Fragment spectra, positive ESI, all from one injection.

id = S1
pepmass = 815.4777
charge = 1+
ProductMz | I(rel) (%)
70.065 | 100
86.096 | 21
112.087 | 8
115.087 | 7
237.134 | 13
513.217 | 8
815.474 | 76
Low-mass fragments fit 115.087 C5H11N2O+, 112.087 C5H10N3+, 86.096 C5H12N+, 70.065 C4H8N+. Possible markers: 86.096 (leucine or isoleucine immonium), 70.065 (proline immonium). No confident formula. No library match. Retention 254 s.

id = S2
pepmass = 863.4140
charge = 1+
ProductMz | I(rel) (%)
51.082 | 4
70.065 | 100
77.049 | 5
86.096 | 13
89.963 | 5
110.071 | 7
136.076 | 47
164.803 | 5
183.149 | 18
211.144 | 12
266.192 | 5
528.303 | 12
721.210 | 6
Low-mass fragments fit 136.076 C8H10NO+, 110.071 C5H8N3+, 86.096 C5H12N+, 70.065 C4H8N+. Possible markers: 136.076 (tyrosine immonium), 70.065 (proline immonium). No confident formula. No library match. Retention 255 s.

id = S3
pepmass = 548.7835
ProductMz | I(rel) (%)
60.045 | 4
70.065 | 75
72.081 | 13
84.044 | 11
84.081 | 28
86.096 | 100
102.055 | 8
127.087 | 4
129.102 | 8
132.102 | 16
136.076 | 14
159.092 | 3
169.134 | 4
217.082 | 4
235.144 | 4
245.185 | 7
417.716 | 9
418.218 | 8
Low-mass fragments fit 136.076 C8H10NO+, 132.102 C6H14NO2+, 129.102 C6H13N2O+, 102.055 C4H8NO2+, 86.096 C5H12N+, 84.081 C5H10N+, 84.044 C4H6NO+, 72.081 C4H10N+, 70.065 C4H8N+. Possible markers: 86.096 (leucine or isoleucine immonium), 84.081 (lysine or pipecolate immonium), 70.065 (proline immonium). No confident formula. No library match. Retention 253 s.

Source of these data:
Organism or sample type: Homo sapiens
Mass spectrometer: Q Exactive
Clinical group: cystic fibrosis
Treatment: after Trikafta
Data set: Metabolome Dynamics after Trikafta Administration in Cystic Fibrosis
